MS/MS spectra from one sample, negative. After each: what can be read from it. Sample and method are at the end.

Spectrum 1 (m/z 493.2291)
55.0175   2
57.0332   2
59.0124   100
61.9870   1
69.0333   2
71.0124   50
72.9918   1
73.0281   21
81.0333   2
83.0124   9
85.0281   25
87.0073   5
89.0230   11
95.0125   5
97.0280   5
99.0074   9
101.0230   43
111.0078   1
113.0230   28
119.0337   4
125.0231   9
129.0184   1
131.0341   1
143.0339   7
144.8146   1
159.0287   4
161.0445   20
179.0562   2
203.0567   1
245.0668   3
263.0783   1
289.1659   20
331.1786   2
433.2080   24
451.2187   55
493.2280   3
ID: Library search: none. Formula: undetermined. Losses from the precursor: C2H2O to 451.2187, C2H4O2 to 433.2080. Energy setting: 27.5.

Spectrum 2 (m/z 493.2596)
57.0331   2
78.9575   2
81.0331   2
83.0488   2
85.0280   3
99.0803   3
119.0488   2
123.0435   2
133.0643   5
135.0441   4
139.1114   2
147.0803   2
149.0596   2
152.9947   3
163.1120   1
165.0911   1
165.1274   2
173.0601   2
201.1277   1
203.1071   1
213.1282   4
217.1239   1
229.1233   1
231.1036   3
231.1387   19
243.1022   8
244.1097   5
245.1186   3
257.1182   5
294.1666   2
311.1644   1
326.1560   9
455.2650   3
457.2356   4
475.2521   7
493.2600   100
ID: Tentative composition C30H37O6-. Energy setting: 27.5.

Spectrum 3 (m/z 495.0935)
71.0123   5
87.0073   87
101.0228   3
108.0203   26
109.0281   5
123.0437   9
151.0029   3
152.0104   53
153.0181   6
165.0916   9
167.0339   39
211.0393   10 [C13H7O3-]
212.0473   5
227.0342   8
228.0417   8
239.0347   9
240.0425   19 [C14H8O4-•]
256.0379   22 [C14H8O5-•]
267.0298   11
268.0377   72 [C15H8O5-•]
269.0452   6 [C15H9O5-]
270.0531   3
271.0247   5
283.0612   100 [C16H11O5-]
284.0331   27 [C15H8O6-•]
284.0641   4
296.0334   3
299.0562   100 [C16H11O6-]
300.0607   3
312.0279   9
327.0512   64 [C17H11O7-]
328.0544   3
435.2246   5
448.2264   5
459.1901   3
495.0875   44
ID: Tentative composition C25H19O11-. Energy setting: 27.5.

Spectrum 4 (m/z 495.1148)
57.0332   9
83.0124   6
107.0124   7
109.0280   7
125.0231   100
137.0231   7
149.0233   7
151.0026   44
152.0105   9
153.0183   20
163.0028   8
164.0109   5
167.0341   6
176.0106   8
177.0185   8
178.9976   23
179.0340   5
189.0550   5 [C11H9O3-]
203.0349   4 [C11H7O4-]
207.0294   8 [C10H7O5-]
229.0494   5
255.0300   4
256.0381   6
267.0305   4
283.0252   5
285.0405   34 [C15H9O6-]
300.0282   17 [C15H8O7-•]
305.0669   16 [C15H13O7-]
315.0508   85 [C16H11O7-]
333.0618   81 [C16H13O8-]
341.0503   8
405.0608   5 [C22H13O8- loss of H10O5]
433.0565   18
451.0685   13
477.1020   5
495.1156   15 [C22H23O13- (precursor)]
ID: Ion C22H23O13-, likely [M-H]- of C22H24O13; structure open. Likely class: Flavonoids. Energy setting: 27.5.

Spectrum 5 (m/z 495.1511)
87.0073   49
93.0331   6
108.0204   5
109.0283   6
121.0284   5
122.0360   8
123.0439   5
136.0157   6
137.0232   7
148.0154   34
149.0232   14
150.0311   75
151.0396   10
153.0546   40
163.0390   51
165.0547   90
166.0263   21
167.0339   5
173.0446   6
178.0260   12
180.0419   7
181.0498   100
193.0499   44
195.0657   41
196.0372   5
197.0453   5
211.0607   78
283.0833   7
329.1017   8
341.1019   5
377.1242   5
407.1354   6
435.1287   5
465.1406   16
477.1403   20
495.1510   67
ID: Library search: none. Formula: undetermined. Losses from the precursor: H2O to 477.1403, CH2O to 465.1406. By mass alone: 166.0263 C6H4N3O3-, 150.0311 C6H4N3O2-, 122.0360 C5H4N3O-, 108.0204 C4H2N3O-. Energy setting: 27.5.

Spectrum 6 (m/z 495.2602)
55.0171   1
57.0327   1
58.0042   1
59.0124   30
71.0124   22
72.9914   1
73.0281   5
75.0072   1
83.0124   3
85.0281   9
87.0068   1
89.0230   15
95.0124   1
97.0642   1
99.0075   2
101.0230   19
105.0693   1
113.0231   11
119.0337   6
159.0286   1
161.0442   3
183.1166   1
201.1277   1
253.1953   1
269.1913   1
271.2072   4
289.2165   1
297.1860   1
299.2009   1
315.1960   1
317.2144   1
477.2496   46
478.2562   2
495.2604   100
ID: Ion C26H39O9-, likely [M-H]- of C26H40O9; structure open. Energy setting: 27.5.

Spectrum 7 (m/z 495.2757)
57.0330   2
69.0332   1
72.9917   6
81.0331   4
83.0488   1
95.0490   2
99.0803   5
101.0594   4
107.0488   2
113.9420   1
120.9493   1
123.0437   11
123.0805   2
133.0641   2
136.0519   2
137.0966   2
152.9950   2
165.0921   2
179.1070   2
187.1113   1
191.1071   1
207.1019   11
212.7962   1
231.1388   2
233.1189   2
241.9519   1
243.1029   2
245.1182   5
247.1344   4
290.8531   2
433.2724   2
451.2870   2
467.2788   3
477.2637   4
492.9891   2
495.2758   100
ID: Tentative composition C30H39O6-. Energy setting: 27.5.

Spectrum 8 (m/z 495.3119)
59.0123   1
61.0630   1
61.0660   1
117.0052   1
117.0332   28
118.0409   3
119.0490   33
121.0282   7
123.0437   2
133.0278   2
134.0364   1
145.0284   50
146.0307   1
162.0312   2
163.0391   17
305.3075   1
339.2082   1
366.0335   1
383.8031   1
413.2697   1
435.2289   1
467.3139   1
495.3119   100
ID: Tentative composition C31H43O5-. Energy setting: 27.5.

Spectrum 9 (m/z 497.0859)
59.0124   1
61.9870   2
71.0124   1
151.0022   1
175.0242   2
199.0394   3
215.0348   2
227.0344   3
242.0213   4
243.0297   29 [C13H7O5-]
244.0332   1
255.0297   3
257.0455   8 [C14H9O5-]
270.0169   6
271.0249   32
272.0296   1
285.0406   17 [C15H9O6-]
286.0482   5
299.0197   15
300.0276   11 [C15H8O7-•]
314.0434   52 [C16H10O7-•]
315.0510   24 [C16H11O7-]
461.1093   100 [C22H21O11- loss of HCl]
462.1123   5
ID: Tentatively isorhamnetin 3-O-rhamnoside, COc1cc(-c2oc3cc(O)cc(O)c3c(=O)c2OC2OC(C)C(O)C(O)C2O)ccc1O or a related isomer (C22H22O11, [M+Cl]-). Likely class: Flavonoids. Energy setting: 27.5.

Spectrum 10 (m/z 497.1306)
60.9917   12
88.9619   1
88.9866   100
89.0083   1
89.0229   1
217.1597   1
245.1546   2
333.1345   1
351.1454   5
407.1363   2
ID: Tentative composition C22H25O13-. Energy setting: 27.5.

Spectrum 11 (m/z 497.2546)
57.0331   7
61.9869   8
81.0331   14
85.0279   4
93.0332   5
95.0488   5
99.0437   8
99.0801   13
101.0592   7
107.0491   6
109.0283   5
119.0487   5
123.0438   7
137.0963   10
163.0748   6
165.0910   11
171.0805   10
193.0861   34
195.1016   5
197.0602   4 [C13H9O2-]
207.1025   5 [C12H15O3-]
215.1067   5
217.1237   5 [C14H17O2-]
231.1022   6 [C14H15O3-]
233.1187   11 [C14H17O3-]
255.1394   27 [C17H19O2-]
283.1346   6 [C18H19O3-]
323.1634   4
339.1978   33 [C22H27O3-]
377.1761   9 [C24H25O4-]
433.2369   8
451.2491   11 [C28H35O5- loss of CH2O2]
461.2336   10 [C29H33O5- loss of 2 H2O]
469.2600   55 [C28H37O6- loss of CO]
479.2443   91 [C29H35O6- loss of H2O]
497.2525   100 [C29H37O7- (precursor)]
ID: Tentative composition C29H37O7-. Energy setting: 27.5.

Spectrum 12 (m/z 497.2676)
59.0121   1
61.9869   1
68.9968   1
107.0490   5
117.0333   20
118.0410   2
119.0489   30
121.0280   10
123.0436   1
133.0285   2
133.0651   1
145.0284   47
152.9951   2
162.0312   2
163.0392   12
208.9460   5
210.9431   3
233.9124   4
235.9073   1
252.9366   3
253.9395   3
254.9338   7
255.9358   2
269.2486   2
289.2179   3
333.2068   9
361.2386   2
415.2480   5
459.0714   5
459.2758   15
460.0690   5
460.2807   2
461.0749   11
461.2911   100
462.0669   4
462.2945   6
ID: Ion C27H42ClO6-, likely [M+Cl]- of C27H42O6; structure open. Energy setting: 27.5.

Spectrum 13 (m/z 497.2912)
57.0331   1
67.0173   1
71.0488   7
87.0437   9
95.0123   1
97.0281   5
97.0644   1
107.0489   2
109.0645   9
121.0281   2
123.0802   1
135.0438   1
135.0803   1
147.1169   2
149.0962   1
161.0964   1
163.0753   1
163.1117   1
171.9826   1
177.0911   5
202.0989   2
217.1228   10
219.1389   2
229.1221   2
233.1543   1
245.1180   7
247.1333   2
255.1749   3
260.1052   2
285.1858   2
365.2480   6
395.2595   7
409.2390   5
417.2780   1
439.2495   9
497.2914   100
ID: Tentative composition C30H41O6-. Energy setting: 27.5.

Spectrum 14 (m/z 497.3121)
59.0125   4
117.0332   2
119.0490   2
133.0130   2
145.0287   2
146.0319   1
163.0394   1
259.2437   1
303.2331   100 [C20H31O2-]
304.2363   4
415.2882   2
461.1547   1
ID: Tentative composition C27H45O8-. Energy setting: 27.5.

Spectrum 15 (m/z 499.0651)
107.0125   1
124.0149   2
125.0228   1
137.0231   2
151.0026   7
163.0025   2
164.0106   1
178.9977   6
214.0266   5
242.0219   5
243.0293   2
259.0245   5 [C13H7O6-]
270.0170   5
271.0250   32
287.0199   18
288.0266   1
316.0225   94 [C15H8O8-•]
317.0300   17 [C15H9O8-]
463.0887   100 [C21H19O12- loss of HCl]
464.0934   2
ID: Tentatively Myricitrin, CC1OC(Oc2c(-c3cc(O)c(O)c(O)c3)oc3cc(O)cc(O)c3c2=O)C(O)C(O)C1O or a related isomer (C21H20O12, [M+Cl]-). Likely class: Flavonoids. Energy setting: 27.5.
Ranked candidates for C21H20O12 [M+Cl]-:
  Myricitrin, CC1OC(Oc2c(-c3cc(O)c(O)c(O)c3)oc3cc(O)cc(O)c3c2=O)C(O)C(O)C1O, p=0.51
  CC1OC(O)C(O)C(O)C1Oc1c(-c2cc(O)c(O)c(O)c2)oc2cc(O)cc(O)c2c1=O, p=0.09
  CC1C(Oc2c(-c3cc(O)c(O)c(O)c3)oc3cc(O)cc(O)c3c2=O)OC(O)C(O)C1O, p=0.04
  CC(O)C1OC(Oc2c(-c3cc(O)c(O)c(O)c3)oc3cc(O)cc(O)c3c2=O)C(O)C1O, p=0.04
  not listed, p=0.32

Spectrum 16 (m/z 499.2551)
57.0330   1
59.0125   11
71.0123   4
83.0487   1
87.0436   1
89.0228   4
95.0489   2
101.0230   5
111.0802   19
113.0231   2
119.0334   1
137.0962   3
149.0961   6
161.0446   2
167.1065   3
219.1750   8 [C15H23O-]
245.1548   4
253.0928   19 [C9H17O8-]
263.1653   100 [C16H23O3-]
263.2744   1
264.1687   2
499.2546   3 [C25H39O10- (precursor)]
ID: Ion C25H39O10-, likely [M-H]- of C25H40O10; structure open. Energy setting: 27.5.

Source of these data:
Species named by the depositors: Ginkgo biloba
MS platform: Q Exactive
Dataset: Reference metabolome of Ginkgo biloba, several tissues, redundant spectra removed
